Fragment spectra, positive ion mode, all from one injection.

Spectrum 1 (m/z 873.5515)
strong (>30%): 462.204 535.233 [C32H31N4O4+] 595.254 [C34H35N4O6+] 873.552 [C54H73N4O6+ precursor]
medium (5-30%): 407.223 419.187 420.193 [C24H26N3O4+] 433.166 433.203 434.209 [C25H28N3O4+] 435.217 436.220 447.182 448.188 [C25H26N3O5+] 449.195 [C25H27N3O5+•] 461.197 463.210 [C26H29N3O5+•] 507.239 [C31H31N4O3+] 536.237 594.247 [C34H34N4O6+•] 596.258 597.259
Assignment: Best ion formula, uncertain: C54H73N4O6+. (p = 0.69). Retention 1596 s.
Structure candidates for C54H72N4O6 [M+H]+, most likely first: CCC1=C(C)C2=NC1=CC1=NC3=C(C4=NC(=CC5=NC(=C2)C(C)=C5C)C(C)C4CCC(=O)OCC=C(C)CCCC(C)CCCC(C)CCCC(C)C)C(O)(C(=O)OC)C(=O)C3=C1C 0.24; CCC1=C(C)c2cc3[nH]c(cc4nc(c5c6[nH]c(cc1n2)c(C)c6C(=O)C5C(=O)OC)C(CCC(=O)OCC=C(C)CCCC(C)CCCC(C)CCCC(C)C)C4C)c(C)c3C=O 0.23; C=CC1=C(C)C2=NC1=CC1=NC(=CC3=C(C)C4=C(O)C(O)(C(=O)OC)C(=C5NC(=C2)CC5CCC(=O)OCC=C(C)CCCC(C)CCCC(C)CCCC(C)C)C4=N3)C(CC)=C1C 0.07; other 0.46

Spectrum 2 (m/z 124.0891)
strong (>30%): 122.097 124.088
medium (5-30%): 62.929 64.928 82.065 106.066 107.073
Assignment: Unassigned. Retention 1612 s.

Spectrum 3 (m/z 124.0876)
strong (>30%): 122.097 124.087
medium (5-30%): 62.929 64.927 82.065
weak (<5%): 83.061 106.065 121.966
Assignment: Best ion formula, uncertain: C6H10N3+. Retention 1613 s.

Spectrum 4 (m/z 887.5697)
strong (>30%): 459.218 460.224 [C27H30N3O4+] 547.271 [C34H35N4O3+] 575.265 [C35H35N4O4+] 576.268 591.260 [C35H35N4O5+]
medium (5-30%): 431.186 433.237 [C28H33O4+] 444.230 445.201 [C28H29O5+] 445.238 461.231 473.234 474.238 [C28H32N3O4+] 487.249 503.244 505.223 [C31H29N4O3+] 548.272 592.263 609.271 [C35H37N4O6+] 885.552 887.566 [C55H75N4O6+ precursor]
Assignment: Best ion formula, uncertain: C55H75N4O6+. This spectrum alone may not be enough to confirm it. (p = 0.65). Retention 1593 s.
Structure candidates for C55H74N4O6 [M+H]+, most likely first: Bacteriochlorophyll B, CC=C1c2cc3[nH]c4c(c3C)C(=O)C(C(=O)OC)c4c3nc(cc4[nH]c(cc(n2)C1C)c(C(C)=O)c4C)C(C)C3CCC(=O)OCC=C(C)CCCC(C)CCCC(C)CCCC(C)C 0.10; C=Cc1c2[nH]c(c1C)C=C1NC(=C3c4[nH]c(c(C)c4C(=O)C3C(=O)OC)C=c3[nH]c(c(C=O)c3CC)=C2)C(CCC(=O)OCC=C(C)CCCC(C)CCCC(C)CCCC(C)C)C1C 0.03; other 0.87

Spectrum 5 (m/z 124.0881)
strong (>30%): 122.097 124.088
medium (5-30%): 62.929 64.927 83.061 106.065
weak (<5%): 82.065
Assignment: Low-mass fragments fit 83.061 C4H7N2+, 82.065 C5H8N+. Retention 1601 s.

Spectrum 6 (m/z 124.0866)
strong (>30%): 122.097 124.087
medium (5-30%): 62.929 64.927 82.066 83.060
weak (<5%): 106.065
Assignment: Best ion formula, uncertain: C6H10N3+. Retention 1605 s.

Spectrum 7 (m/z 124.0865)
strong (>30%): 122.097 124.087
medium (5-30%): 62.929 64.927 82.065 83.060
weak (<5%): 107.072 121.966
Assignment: Best ion formula, uncertain: C6H10N3+. This spectrum alone may not be enough to confirm it. Retention 1616 s.

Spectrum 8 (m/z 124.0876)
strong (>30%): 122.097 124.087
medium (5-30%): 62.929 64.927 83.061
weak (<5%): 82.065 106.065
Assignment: Best ion formula, uncertain: C6H10N3+. Retention 1614 s.

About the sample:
Source: Pseudo-nitzschia multistriata
Instrument: Bruker Daltonics maXis series
Sample: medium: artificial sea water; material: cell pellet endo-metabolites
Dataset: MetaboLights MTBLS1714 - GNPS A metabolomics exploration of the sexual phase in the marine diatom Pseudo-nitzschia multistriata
